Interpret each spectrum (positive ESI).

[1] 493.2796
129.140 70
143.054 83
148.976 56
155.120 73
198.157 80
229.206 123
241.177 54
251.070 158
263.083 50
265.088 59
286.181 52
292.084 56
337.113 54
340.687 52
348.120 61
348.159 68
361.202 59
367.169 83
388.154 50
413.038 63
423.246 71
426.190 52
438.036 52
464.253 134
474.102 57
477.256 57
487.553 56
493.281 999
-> Tentative composition C28H37N4O4+. A better scan would help confirm this. It comes off at 2.5 min.

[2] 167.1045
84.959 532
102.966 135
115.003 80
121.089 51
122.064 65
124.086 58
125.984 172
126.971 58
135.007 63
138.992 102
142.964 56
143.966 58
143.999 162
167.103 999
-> Reads as inorganic or metal-containing ion. A better scan would help confirm this. Confidence 0.73. It comes off at 2.5 min.

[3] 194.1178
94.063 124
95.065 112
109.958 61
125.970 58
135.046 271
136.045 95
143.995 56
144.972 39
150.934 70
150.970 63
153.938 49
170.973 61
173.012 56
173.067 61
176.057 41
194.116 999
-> Tentative composition C11H16NO2+. It comes off at 2.5 min.

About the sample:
Organism or sample type: Homo sapiens
Instrument: impact
Study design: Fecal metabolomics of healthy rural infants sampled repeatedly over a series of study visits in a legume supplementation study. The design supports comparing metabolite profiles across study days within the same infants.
This injection: material: feces; extract: ethanol-water (9:1); time: day 18; clinical group: healthy; method: C18 reverse phase, ESI positive, Maxis Impact HD
Study: Malawi Legume Study
Tags: Stool, metabolomics
